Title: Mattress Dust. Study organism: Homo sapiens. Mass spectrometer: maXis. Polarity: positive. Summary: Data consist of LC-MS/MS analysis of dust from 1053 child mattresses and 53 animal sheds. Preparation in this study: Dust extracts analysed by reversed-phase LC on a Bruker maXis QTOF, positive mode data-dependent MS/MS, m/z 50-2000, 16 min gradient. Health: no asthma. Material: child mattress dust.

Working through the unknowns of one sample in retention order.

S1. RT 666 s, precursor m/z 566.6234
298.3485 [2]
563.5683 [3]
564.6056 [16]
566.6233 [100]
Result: Best ion formula, uncertain: C38H80NO+. This scan alone may not settle the call.

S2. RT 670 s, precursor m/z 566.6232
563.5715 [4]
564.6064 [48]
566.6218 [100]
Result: Best ion formula, uncertain: C38H80NO+. This scan alone may not settle the call.

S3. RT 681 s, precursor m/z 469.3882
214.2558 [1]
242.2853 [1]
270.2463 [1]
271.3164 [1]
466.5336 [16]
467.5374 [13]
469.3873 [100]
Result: Ion formula C26H54NaO5+; adduct and structure open. This ion alone may not settle the call.

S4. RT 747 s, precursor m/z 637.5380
281.2494 [6] (C18H33O2+)
283.2639 [25] (C18H35O2+)
284.2658 [8]
309.2787 [17]
310.2830 [3]
311.2965 [3] (C20H39O2+)
637.5379 [100] (C37H74NaO6+ precursor)
Result: Likely CCCCCCCCCCCCCCCC(=O)OCCOCCOCCOCCOCCCCCCCCCCCCC or a close isomer (C37H74O6, [M+Na]+). (p = 0.70)

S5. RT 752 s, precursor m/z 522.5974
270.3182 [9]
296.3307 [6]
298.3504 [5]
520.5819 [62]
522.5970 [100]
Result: Ion formula C36H76N+; adduct and structure open.

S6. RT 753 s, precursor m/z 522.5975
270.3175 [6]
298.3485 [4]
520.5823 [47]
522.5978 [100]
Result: Ion formula C36H76N+; adduct and structure open.

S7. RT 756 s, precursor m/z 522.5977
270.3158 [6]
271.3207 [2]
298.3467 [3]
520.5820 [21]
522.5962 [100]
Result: Ion formula C36H76N+; adduct and structure open.

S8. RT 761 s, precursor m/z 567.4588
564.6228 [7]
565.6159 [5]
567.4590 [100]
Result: Best ion formula, uncertain: C32H64NaO6+. This ion alone may not settle the call.

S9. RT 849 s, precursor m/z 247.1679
107.0610 [8] (C6H7N2+ loss of C6H12N4)
124.0883 [100] (C6H10N3+ loss of C6H9N3)
125.0903 [6]
148.0874 [39] (C8H10N3+ loss of C4H9N3)
149.0903 [4]
165.1145 [16] (C8H13N4+ loss of C4H6N2)
189.1125 [6] (C10H13N4+ loss of C2H6N2)
206.1420 [3]
Result: Best ion formula, uncertain: C12H19N6+. (p = 0.74)

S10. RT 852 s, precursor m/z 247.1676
107.0603 [9] (C6H7N2+ loss of C6H12N4)
124.0875 [100] (C6H10N3+ loss of C6H9N3)
125.0892 [9]
148.0874 [28] (C8H10N3+ loss of C4H9N3)
149.0893 [4]
165.1136 [12] (C8H13N4+ loss of C4H6N2)
189.1141 [5] (C10H13N4+ loss of C2H6N2)
Result: Best ion formula, uncertain: C12H19N6+. (p = 0.74)
